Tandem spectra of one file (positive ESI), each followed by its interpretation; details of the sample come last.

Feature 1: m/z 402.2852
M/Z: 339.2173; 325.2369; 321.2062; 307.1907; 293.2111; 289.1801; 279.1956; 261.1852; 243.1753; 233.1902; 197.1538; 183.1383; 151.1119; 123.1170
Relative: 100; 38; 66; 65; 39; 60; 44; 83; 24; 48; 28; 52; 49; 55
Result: Tentative composition C21H40NO6+. tR 10.2 min.
Peak formulas, by exact mass: 183.1383 C11H19O2+ | 197.1538 C12H21O2+ | 289.1801 C18H25O3+ | 293.2111 C18H29O3+ | 307.1907 C18H27O4+ (C3H13NO2 lost) | 321.2062 C19H29O4+ (C2H11NO2 lost) | 325.2369 C19H33O4+ (C2H7NO2 lost) | 339.2173 C19H31O5+ (C2H9NO lost)

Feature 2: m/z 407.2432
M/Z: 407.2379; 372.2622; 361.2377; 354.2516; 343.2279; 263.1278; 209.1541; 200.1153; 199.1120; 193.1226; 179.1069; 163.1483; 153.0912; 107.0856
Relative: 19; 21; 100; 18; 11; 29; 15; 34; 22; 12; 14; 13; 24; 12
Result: Likely formula C23H34O6 ([M+H]+, ion C23H35O6+). tR 10.5 min.
Peak formulas, by exact mass: 107.0856 C8H11+ | 153.0912 C9H13O2+ | 163.1483 C12H19+ | 179.1069 C11H15O2+ | 193.1226 C12H17O2+ | 199.1120 C14H15O+ | 209.1541 C13H21O2+ | 263.1278 C15H19O4+ | 343.2279 C22H31O3+ (CH2O2 + H2O lost) | 361.2377 C22H33O4+ (CH2O2 lost)

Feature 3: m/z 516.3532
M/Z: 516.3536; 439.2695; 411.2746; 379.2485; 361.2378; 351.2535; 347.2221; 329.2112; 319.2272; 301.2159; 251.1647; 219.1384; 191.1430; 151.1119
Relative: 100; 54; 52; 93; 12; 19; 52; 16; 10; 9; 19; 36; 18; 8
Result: No confident match or formula. tR 10.2 min.

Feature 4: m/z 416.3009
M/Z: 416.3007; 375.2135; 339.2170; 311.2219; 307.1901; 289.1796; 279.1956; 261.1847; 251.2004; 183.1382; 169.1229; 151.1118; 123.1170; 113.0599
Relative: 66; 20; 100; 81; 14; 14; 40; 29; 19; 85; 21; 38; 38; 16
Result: Tentative composition C22H42NO6+. A better scan would help confirm this. tR 9.9 min.
Peak formulas, by exact mass: 113.0599 C6H9O2+ | 169.1229 C10H17O2+ | 183.1382 C11H19O2+ | 251.2004 C16H27O2+ | 311.2219 C18H31O4+ | 339.2170 C19H31O5+ (C3H11NO lost) | 416.3007 precursor

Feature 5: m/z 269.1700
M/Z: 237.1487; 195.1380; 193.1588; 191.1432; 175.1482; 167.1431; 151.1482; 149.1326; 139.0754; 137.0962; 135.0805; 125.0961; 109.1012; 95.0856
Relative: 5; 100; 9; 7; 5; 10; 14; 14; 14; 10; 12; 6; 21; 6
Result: By mass alone: 167.1431 C11H19O+, 151.1482 C11H19+, 149.1326 C11H17+, 137.0962 C9H13O+, 135.0805 C9H11O+, 125.0961 C8H13O+, 109.1012 C8H13+, 95.0856 C7H11+. tR 9.8 min.

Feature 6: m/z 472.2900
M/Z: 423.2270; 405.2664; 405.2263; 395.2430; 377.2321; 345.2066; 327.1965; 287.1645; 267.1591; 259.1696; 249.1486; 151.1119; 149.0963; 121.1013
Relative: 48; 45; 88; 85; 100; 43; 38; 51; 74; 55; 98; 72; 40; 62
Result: Tentative composition C24H42NO8+. tR 9.9 min.
Peak formulas, by exact mass: 149.0963 C10H13O+ | 249.1486 C15H21O3+ | 259.1696 C17H23O2+ | 267.1591 C15H23O4+ | 327.1965 C21H27O3+ | 345.2066 C21H29O4+ | 377.2321 C22H33O5+ (C2H9NO3 lost) | 395.2430 C22H35O6+ (C2H7NO2 lost) | 405.2263 C23H33O6+ (CH9NO2 lost)

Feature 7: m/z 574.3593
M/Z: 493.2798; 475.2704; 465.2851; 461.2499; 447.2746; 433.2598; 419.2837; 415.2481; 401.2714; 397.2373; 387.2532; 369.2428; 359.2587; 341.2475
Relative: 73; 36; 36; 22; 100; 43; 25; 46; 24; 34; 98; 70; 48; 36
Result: Tentative composition C29H52NO10+. tR 10.2 min.

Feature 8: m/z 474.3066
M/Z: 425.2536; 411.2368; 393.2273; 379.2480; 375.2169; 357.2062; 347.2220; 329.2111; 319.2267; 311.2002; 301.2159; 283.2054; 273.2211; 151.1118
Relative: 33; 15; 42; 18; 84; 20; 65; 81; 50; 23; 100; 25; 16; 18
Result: Likely formula C24H40O8 ([M+NH4]+, ion C24H44NO8+). tR 9.8 min.
Peak formulas, by exact mass: 311.2002 C21H27O2+ | 329.2111 C21H29O3+ | 347.2220 C21H31O4+ | 357.2062 C22H29O4+ | 375.2169 C22H31O5+ (C2H13NO3 lost) | 379.2480 C22H35O5+ (C2H9NO3 lost) | 393.2273 C22H33O6+ (C2H11NO2 lost) | 411.2368 C22H35O7+ (C2H9NO lost) | 425.2536 C23H37O7+ (CH7NO lost)

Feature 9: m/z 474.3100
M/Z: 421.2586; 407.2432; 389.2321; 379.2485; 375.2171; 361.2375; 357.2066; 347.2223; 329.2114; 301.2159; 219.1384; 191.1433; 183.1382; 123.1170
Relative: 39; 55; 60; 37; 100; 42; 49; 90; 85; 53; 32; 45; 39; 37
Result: No annotation. tR 9.7 min.

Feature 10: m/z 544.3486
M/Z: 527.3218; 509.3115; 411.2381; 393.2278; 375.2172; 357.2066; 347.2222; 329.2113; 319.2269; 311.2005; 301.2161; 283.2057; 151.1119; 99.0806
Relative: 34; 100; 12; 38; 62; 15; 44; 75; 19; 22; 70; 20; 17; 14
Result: Likely formula C28H46O9 ([M+NH4]+, ion C28H50NO9+). Much of the strong signal is not assigned to this ion. tR 9.8 min.

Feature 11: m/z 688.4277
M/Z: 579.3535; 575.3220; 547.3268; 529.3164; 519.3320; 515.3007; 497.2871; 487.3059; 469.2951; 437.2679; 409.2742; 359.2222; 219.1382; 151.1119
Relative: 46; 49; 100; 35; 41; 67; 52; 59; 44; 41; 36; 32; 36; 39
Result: No confident match or formula. tR 10.5 min.

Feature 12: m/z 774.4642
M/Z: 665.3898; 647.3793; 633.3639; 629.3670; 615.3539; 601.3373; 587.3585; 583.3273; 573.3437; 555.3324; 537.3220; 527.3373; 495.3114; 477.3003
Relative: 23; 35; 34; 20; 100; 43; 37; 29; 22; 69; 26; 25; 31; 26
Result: Unassigned. tR 10.4 min.

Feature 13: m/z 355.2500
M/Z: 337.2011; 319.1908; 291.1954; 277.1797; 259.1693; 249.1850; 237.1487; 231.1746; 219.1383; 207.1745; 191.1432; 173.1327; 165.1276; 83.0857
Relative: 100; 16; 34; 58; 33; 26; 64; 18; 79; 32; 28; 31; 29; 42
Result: By mass alone: 165.1276 C11H17O+, 83.0857 C6H11+. tR 9.9 min.

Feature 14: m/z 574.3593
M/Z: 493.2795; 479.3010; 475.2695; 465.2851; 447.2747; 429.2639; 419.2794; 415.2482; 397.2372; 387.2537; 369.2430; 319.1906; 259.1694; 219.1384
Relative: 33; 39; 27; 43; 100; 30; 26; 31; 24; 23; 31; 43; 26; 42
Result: Unassigned. tR 9.9 min.

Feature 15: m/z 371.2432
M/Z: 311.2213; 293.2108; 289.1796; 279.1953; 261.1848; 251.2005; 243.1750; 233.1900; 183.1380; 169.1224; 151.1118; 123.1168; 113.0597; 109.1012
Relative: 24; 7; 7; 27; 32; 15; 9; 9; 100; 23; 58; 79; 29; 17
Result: Likely formula C20H34O6 ([M+H]+, ion C20H35O6+). tR 9.9 min.
Peak formulas, by exact mass: 109.1012 C8H13+ | 113.0597 C6H9O2+ | 169.1224 C10H17O2+ | 183.1380 C11H19O2+ | 233.1900 C16H25O+ | 243.1750 C17H23O+ | 251.2005 C16H27O2+ | 261.1848 C17H25O2+ | 279.1953 C17H27O3+ (C3H8O3 lost) | 289.1796 C18H25O3+ (C2H10O3 lost) | 293.2108 C18H29O3+ (C2H6O3 lost) | 311.2213 C18H31O4+ (C2H4O2 lost)

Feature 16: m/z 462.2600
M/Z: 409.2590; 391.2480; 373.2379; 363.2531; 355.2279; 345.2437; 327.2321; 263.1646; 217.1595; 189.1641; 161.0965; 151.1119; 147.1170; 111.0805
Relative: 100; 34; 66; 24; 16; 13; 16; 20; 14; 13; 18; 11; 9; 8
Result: By mass alone: 147.1170 C11H15+, 111.0805 C7H11O+. Tentative formulas, best first: C24H36N3O6+ 0.45. tR 10.1 min.

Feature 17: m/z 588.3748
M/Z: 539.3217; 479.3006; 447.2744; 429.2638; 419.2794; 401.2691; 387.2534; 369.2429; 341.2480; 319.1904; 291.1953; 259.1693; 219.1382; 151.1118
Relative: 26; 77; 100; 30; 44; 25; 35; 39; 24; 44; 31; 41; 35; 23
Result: Tentative composition C30H54NO10+. tR 10.4 min.
Peak formulas, by exact mass: 219.1382 C14H19O2+ | 259.1693 C17H23O2+ | 291.1953 C18H27O3+ | 319.1904 C19H27O4+ | 479.3006 C27H43O7+ | 539.3217 C29H47O9+ (CH7NO lost)

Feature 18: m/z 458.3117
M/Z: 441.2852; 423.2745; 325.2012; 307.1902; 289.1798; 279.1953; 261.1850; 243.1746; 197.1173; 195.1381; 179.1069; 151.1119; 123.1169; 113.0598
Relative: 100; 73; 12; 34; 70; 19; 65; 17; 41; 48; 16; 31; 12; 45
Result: Tentative composition C24H44NO7+. tR 9.7 min.
Peak formulas, by exact mass: 113.0598 C6H9O2+ | 179.1069 C11H15O2+ | 195.1381 C12H19O2+ | 197.1173 C11H17O3+ | 243.1746 C17H23O+ | 279.1953 C17H27O3+ | 325.2012 C18H29O5+ | 423.2745 C24H39O6+ (H2O + NH3 lost) | 441.2852 C24H41O7+ (NH3 lost)

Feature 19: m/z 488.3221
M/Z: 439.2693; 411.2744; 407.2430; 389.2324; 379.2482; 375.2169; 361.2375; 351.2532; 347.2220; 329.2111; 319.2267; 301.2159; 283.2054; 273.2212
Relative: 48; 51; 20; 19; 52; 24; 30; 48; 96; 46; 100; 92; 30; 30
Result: Likely formula C25H42O8 ([M+NH4]+, ion C25H46NO8+). Much of the strong signal is not assigned to this ion. tR 10.4 min.

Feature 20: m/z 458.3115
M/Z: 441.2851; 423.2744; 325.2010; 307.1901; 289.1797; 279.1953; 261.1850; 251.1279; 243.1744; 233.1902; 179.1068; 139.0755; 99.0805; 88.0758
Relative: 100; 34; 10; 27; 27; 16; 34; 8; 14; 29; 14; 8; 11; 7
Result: Tentative composition C24H44NO7+. tR 10.0 min.
Peak formulas, by exact mass: 99.0805 C6H11O+ | 139.0755 C8H11O2+ | 179.1068 C11H15O2+ | 233.1902 C16H25O+ | 243.1744 C17H23O+ | 251.1279 C14H19O4+ | 279.1953 C17H27O3+ | 325.2010 C18H29O5+ | 423.2744 C24H39O6+ (H2O + NH3 lost) | 441.2851 C24H41O7+ (NH3 lost)

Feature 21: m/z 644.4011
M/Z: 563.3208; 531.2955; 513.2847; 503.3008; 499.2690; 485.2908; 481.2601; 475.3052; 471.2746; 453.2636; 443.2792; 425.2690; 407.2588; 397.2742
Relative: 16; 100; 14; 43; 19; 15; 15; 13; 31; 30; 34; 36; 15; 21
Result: Tentative composition C33H58NO11+. A better scan would help confirm this. Much of the strong signal is not assigned to this ion. tR 10.6 min.

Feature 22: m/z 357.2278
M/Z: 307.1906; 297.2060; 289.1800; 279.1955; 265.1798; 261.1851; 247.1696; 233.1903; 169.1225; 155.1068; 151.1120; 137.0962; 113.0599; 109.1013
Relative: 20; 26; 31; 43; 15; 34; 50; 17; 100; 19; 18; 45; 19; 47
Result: Likely formula C19H32O6 ([M+H]+, ion C19H33O6+). tR 9.7 min.
Peak formulas, by exact mass: 109.1013 C8H13+ | 113.0599 C6H9O2+ | 137.0962 C9H13O+ | 155.1068 C9H15O2+ | 169.1225 C10H17O2+ | 233.1903 C16H25O+ | 247.1696 C16H23O2+ | 261.1851 C17H25O2+ (C2H8O4 lost) | 265.1798 C16H25O3+ (C3H8O3 lost) | 279.1955 C17H27O3+ (C2H6O3 lost) | 289.1800 C18H25O3+ (CH8O3 lost) | 297.2060 C17H29O4+ (C2H4O2 lost) | 307.1906 C18H27O4+ (CH6O2 lost)

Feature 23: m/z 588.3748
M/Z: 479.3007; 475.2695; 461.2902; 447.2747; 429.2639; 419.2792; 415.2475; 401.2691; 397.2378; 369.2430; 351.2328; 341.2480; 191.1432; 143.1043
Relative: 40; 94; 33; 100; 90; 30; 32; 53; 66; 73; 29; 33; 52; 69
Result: Tentative composition C30H54NO10+. Much of the strong signal is not assigned to this ion. tR 10.5 min.

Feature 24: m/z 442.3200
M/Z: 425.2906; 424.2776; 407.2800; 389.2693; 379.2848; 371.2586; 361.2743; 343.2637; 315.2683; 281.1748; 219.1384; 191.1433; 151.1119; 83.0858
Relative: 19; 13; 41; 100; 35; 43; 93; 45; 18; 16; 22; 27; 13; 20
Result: By mass alone: 83.0858 C6H11+. tR 10.0 min.

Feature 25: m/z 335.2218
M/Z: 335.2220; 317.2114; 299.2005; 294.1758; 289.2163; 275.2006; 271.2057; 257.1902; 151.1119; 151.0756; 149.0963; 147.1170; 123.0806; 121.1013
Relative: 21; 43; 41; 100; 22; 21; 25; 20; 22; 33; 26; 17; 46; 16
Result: Likely formula C20H30O4 ([M+H]+, ion C20H31O4+). tR 9.8 min.
Peak formulas, by exact mass: 123.0806 C8H11O+ | 147.1170 C11H15+ | 149.0963 C10H13O+ | 151.0756 C9H11O2+ | 257.1902 C18H25O+ (C2H6O3 lost) | 271.2057 C19H27O+ (CH2O2 + H2O lost) | 275.2006 C18H27O2+ (C2H4O2 lost) | 289.2163 C19H29O2+ (CH2O2 lost) | 299.2005 C20H27O2+ (2 H2O lost) | 317.2114 C20H29O3+ (H2O lost) | 335.2220 precursor

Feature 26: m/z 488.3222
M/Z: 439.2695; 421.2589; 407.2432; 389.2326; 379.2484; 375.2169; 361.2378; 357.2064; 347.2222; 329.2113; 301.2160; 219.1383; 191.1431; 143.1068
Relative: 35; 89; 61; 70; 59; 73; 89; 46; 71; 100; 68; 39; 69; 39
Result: Likely formula C25H42O8 ([M+NH4]+, ion C25H46NO8+). tR 10.3 min.
Peak formulas, by exact mass: 143.1068 C8H15O2+ | 191.1431 C13H19O+ | 219.1383 C14H19O2+ | 357.2064 C22H29O4+ | 361.2378 C22H33O4+ | 375.2169 C22H31O5+ | 379.2484 C22H35O5+ | 389.2326 C23H33O5+ (C2H13NO3 lost) | 407.2432 C23H35O6+ (C2H11NO2 lost) | 421.2589 C24H37O6+ (CH9NO2 lost) | 439.2695 C24H39O7+ (CH7NO lost)

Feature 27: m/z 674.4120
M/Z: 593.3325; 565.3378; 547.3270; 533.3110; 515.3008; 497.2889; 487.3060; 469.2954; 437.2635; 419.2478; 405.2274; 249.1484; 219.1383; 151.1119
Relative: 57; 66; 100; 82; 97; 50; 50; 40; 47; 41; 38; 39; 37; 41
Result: Unknown. tR 10.1 min.

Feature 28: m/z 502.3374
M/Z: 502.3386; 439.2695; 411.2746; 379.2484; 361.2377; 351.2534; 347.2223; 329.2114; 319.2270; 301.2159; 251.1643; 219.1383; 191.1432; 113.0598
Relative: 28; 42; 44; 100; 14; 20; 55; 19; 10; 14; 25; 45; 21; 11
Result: Tentative composition C26H48NO8+. tR 10.2 min.

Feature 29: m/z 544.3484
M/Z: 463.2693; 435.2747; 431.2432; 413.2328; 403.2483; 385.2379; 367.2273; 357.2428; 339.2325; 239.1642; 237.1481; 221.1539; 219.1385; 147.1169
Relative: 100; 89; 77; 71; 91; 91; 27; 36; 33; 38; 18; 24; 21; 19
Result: Likely formula C28H46O9 ([M+NH4]+, ion C28H50NO9+). A better scan would help confirm this. tR 10.5 min.
Peak formulas, by exact mass: 147.1169 C11H15+ | 219.1385 C14H19O2+ | 221.1539 C14H21O2+ | 237.1481 C14H21O3+ | 239.1642 C14H23O3+ | 413.2328 C25H33O5+ | 431.2432 C25H35O6+ | 435.2747 C25H39O6+ | 463.2693 C26H39O7+ (C2H11NO2 lost)

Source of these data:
Source given for the study: environmental samples
Acquired on: Q Exactive
Sample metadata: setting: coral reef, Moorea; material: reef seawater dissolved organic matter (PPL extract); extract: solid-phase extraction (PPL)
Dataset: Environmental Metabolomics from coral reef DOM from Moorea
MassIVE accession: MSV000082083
